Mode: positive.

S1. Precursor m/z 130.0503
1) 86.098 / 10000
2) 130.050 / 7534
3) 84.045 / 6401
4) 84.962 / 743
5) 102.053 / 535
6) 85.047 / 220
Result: The ion is C5H8NO3+. RT = 31 s

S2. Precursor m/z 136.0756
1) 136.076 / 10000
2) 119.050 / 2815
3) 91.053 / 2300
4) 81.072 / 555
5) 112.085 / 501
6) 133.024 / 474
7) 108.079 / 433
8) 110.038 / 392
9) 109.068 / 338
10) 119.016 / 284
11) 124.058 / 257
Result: The ion is C8H10NO+. This scan alone may not settle the call. RT = 36 s

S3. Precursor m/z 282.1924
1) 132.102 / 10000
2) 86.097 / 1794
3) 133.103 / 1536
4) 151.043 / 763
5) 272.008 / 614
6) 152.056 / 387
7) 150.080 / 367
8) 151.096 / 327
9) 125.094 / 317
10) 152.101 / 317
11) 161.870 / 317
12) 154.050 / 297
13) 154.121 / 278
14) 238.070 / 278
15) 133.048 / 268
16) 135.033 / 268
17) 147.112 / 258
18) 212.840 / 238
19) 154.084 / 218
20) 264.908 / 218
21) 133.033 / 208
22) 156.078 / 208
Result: Likely formula C12H27NO6 ([M+H]+, ion C12H28NO6+). This scan alone may not settle the call. Estimated probability 0.77. RT = 39 s.
Peak assignments: 132.102 C6H14NO2+ (C6H14O4 lost); 86.097 C5H12N+ (C7H16O6 lost)
Candidates for C12H27NO6 [M+H]+, with the chance of each: OCCOCCOCCOCCN(CCO)CCO 13%; OCCOCCNCCOCCOCCOCCO 5%; other 82%

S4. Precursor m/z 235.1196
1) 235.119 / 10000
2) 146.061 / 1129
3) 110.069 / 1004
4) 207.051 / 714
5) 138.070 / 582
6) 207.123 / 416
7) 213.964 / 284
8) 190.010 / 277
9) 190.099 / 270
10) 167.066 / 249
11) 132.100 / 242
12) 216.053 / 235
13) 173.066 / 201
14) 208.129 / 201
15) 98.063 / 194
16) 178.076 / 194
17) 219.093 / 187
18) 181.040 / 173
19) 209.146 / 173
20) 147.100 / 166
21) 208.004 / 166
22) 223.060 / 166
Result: [M+H]+ of C11H14N4O2; best candidate, uncertain: Cyclo(his-pro), O=C1C(Cc2cnc[nH]2)N=C(O)C2CCCN12. RT = 40 s

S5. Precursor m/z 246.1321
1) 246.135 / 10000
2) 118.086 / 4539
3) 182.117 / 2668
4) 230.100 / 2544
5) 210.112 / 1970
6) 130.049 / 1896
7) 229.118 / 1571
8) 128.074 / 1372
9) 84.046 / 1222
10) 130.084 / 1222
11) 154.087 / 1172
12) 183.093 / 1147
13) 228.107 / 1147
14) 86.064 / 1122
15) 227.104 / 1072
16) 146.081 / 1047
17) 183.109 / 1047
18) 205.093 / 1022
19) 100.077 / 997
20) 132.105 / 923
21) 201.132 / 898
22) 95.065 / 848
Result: Losses from the precursor: 2 H2O to 210.112, CH2O2 + H2O to 182.117. By mass alone: 146.081 C6H12NO3+, 118.086 C5H12NO2+. No formula scored well. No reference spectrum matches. RT = 40 s

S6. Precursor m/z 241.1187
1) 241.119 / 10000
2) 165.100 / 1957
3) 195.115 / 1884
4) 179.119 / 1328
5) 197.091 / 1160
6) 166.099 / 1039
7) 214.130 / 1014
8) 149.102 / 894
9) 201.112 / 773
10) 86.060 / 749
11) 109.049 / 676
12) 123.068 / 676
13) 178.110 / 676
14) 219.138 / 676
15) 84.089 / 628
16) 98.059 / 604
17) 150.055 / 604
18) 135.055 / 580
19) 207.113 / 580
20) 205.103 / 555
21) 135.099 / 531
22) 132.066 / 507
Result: Ion formula probably C11H17N2O4+. RT = 43 s

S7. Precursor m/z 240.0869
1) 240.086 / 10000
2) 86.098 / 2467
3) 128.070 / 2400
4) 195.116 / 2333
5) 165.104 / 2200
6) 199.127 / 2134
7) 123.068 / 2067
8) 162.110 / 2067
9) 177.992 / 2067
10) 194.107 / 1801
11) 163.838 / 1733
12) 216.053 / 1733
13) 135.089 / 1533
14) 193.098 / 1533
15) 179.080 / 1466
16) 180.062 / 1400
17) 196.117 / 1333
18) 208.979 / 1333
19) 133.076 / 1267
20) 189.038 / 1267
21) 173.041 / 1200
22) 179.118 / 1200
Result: Ion formula probably C11H14NO5+. This scan alone may not settle the call. RT = 44 s

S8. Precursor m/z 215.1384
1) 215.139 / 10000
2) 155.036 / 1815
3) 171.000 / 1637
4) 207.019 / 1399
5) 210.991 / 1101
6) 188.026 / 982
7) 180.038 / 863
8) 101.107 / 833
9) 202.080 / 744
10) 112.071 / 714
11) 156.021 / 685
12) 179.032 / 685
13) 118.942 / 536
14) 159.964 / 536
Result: Ion formula probably C10H19N2O3+. This scan alone may not settle the call. RT = 45 s

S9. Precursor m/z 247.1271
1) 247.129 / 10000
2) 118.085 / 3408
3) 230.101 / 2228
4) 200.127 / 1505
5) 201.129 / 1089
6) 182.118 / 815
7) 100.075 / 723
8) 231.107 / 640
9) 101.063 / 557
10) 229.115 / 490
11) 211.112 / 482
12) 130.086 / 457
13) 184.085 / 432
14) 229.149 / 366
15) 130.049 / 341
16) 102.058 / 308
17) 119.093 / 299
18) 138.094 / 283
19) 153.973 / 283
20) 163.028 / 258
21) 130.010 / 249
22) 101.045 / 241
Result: Losses from the precursor: NH3 to 230.101, C5H7NO3 to 118.085. By mass alone: 130.049 C5H8NO3+. No formula scored well. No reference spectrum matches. RT = 49 s

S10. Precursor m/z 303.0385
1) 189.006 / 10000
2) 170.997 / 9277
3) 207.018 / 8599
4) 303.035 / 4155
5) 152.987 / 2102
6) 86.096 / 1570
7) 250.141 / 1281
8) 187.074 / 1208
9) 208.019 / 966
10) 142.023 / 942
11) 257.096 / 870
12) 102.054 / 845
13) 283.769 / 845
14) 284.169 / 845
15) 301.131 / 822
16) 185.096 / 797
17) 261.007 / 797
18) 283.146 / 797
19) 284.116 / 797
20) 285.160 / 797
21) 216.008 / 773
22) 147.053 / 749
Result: Likely metal adduct ion. This scan alone may not settle the call. Estimated probability 0.72. RT = 52 s

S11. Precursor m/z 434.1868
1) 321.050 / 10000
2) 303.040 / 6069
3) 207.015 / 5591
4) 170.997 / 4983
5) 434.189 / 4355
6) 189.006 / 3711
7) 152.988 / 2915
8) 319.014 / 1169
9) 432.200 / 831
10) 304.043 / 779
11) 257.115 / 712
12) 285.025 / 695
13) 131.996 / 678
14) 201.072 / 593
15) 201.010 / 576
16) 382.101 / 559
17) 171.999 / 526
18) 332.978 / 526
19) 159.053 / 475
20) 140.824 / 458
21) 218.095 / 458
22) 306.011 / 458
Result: Ion formula probably C23H29N3NaO2S+. This scan alone may not settle the call. RT = 52 s

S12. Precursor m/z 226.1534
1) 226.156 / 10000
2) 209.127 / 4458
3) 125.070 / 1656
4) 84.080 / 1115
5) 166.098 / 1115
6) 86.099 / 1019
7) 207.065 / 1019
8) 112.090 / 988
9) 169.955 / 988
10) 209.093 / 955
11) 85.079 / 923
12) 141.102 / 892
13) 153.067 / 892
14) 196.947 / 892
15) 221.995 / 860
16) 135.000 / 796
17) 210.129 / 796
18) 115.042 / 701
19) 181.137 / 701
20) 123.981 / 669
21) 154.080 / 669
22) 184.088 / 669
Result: Losses from the precursor: NH3 to 209.127. By mass alone: 84.080 C5H10N+. No formula scored well. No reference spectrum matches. RT = 55 s

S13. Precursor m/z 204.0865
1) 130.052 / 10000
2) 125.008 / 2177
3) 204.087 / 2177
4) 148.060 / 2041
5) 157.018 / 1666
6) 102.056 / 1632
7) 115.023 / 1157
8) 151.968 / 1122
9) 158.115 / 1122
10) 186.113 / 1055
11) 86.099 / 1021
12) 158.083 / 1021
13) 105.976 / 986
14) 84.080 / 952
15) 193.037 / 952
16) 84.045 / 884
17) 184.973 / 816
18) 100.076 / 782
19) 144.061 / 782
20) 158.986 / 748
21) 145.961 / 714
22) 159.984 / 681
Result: Likely formula C8H13NO5 ([M+H]+, ion C8H14NO5+). Much of the strong signal is not assigned to this ion. RT = 57 s

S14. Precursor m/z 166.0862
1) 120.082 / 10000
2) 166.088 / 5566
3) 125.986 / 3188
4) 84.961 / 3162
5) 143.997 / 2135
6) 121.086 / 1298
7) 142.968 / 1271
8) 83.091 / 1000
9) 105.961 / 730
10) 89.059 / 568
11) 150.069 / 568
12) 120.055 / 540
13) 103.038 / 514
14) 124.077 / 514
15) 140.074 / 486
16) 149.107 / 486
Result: Losses from the precursor: CH2O2 to 120.082. By mass alone: 120.082 C8H10N+, 120.055 C6H6N3+. No formula scored well. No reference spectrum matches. RT = 58 s

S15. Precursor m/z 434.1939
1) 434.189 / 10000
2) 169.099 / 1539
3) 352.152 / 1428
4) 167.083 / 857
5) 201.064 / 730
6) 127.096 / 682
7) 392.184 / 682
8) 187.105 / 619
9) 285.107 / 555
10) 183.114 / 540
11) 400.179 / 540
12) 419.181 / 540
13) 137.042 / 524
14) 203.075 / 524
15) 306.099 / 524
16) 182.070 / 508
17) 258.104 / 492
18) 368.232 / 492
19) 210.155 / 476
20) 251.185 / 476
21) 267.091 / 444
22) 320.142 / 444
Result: Losses from the precursor: C2H2O to 392.184. No formula scored well. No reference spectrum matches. RT = 63 s

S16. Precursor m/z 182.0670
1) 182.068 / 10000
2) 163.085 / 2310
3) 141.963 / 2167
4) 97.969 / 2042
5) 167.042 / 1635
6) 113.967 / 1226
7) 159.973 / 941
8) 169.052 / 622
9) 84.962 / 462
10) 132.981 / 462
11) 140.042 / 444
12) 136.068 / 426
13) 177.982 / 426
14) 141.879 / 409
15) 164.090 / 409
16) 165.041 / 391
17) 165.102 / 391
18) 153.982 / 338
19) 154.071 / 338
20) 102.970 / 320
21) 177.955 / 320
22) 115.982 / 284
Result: Ion formula probably C6H8N5O2+. This scan alone may not settle the call. RT = 69 s

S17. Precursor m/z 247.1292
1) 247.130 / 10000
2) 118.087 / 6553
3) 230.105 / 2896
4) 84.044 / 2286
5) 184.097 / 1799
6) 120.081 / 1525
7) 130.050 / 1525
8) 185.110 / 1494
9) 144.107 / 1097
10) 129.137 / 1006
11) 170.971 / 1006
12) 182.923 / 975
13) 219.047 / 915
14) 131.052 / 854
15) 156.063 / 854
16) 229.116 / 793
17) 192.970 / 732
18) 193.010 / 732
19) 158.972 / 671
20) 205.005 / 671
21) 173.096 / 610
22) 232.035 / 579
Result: Tentatively 2-amino-5-[[(1S)-1-carboxybutyl]amino]-5-oxopentanoic acid, CCCC(NC(=O)CCC(N)C(=O)O)C(=O)O or a related isomer (C10H18N2O5, [M+H]+). RT = 72 s

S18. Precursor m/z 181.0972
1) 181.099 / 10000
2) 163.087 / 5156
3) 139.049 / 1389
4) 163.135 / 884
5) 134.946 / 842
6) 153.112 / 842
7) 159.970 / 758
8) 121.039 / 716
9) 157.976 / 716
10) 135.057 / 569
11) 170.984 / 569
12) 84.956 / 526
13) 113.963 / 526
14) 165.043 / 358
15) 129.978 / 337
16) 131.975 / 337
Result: Ion formula probably C9H13N2O2+. RT = 73 s

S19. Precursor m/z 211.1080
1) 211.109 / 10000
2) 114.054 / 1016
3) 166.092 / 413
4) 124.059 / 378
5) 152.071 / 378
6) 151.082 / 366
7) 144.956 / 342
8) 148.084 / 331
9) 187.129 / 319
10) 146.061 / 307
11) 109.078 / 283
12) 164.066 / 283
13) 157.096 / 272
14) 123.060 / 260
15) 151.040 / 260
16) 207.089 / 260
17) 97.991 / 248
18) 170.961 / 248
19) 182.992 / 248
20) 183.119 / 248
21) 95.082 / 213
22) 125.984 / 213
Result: Ion formula probably C10H15N2O3+. This scan alone may not settle the call. RT = 76 s

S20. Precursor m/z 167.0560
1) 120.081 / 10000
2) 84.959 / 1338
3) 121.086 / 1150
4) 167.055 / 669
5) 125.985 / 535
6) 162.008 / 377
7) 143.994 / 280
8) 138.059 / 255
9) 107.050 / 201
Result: Ion formula probably C6H7N4O2+. Much of the strong signal is not assigned to this ion. RT = 78 s

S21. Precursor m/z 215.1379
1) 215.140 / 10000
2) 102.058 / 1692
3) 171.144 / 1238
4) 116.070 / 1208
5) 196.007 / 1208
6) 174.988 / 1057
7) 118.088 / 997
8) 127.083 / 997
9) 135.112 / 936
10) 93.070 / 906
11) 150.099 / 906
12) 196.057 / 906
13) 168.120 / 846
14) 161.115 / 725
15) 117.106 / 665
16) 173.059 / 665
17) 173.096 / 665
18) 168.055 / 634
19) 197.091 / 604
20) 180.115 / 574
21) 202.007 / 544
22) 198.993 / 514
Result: Ion formula probably C10H19N2O3+. This scan alone may not settle the call. RT = 83 s

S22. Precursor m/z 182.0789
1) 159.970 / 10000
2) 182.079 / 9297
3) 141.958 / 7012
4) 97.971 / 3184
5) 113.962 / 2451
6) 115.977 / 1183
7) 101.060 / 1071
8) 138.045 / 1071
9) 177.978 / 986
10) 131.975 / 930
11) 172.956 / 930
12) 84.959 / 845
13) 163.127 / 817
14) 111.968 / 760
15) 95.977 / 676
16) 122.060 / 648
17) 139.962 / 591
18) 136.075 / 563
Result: Likely inorganic or metal-containing ion. Estimated probability 0.80. RT = 86 s

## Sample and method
Sample origin: Homo sapiens
Mass spectrometer: maXis
Study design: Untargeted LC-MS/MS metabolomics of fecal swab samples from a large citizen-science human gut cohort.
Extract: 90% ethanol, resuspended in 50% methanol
Material: feces
Study: AmericanGut3K dataset
Accession: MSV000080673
